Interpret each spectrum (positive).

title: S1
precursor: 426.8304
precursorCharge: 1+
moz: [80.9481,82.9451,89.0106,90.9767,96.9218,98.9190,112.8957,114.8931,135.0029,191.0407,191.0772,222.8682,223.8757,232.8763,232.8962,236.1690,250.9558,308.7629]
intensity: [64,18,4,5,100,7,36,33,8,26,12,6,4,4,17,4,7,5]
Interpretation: Reads as inorganic or metal-containing ion. Confidence 0.65. Elutes at 17 s.

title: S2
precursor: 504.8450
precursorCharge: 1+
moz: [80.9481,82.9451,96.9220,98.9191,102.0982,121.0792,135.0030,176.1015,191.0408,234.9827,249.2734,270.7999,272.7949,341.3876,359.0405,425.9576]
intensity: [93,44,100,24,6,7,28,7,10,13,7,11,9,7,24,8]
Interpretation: Reads as inorganic or metal-containing ion. Confidence 0.65. Elutes at 17 s.

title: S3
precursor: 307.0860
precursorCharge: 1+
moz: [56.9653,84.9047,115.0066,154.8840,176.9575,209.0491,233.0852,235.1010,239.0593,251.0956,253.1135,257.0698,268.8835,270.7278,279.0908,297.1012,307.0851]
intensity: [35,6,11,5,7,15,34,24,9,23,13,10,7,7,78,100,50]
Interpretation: Likely calcium adduct ion: CaC14H19O5+. Confidence 0.90. Elutes at 199 s.

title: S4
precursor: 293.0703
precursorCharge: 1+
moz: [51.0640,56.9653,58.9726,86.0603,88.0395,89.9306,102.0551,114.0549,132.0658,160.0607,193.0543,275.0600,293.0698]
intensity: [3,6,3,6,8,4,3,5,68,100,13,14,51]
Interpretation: Neutral losses: H2O to 275.0600. Elutes at 204 s.

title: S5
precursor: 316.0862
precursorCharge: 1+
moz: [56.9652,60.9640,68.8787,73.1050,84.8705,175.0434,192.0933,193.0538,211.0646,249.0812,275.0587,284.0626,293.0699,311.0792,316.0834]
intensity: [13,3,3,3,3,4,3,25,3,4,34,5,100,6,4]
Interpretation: Likely calcium adduct ion: CaC15H18NO4+. Confidence 0.67. Elutes at 205 s.

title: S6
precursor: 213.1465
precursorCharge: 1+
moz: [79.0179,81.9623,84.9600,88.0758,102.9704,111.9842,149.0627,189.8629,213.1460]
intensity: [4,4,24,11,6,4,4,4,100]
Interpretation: Not annotated. Elutes at 216 s.

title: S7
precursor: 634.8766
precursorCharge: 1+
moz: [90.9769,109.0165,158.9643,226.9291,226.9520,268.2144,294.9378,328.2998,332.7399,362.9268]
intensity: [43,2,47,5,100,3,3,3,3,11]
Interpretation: Reads as inorganic or metal-containing ion. Confidence 0.80. Elutes at 613 s.

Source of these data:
Species: Homo sapiens
Acquired on: Q Exactive
Material: blood plasma
Time: 14 days after diet start
Clinical group: rheumatoid arthritis
Treatment: Rox diet
Project: Pilot Data - Human Rheumatoid arthritis
Repository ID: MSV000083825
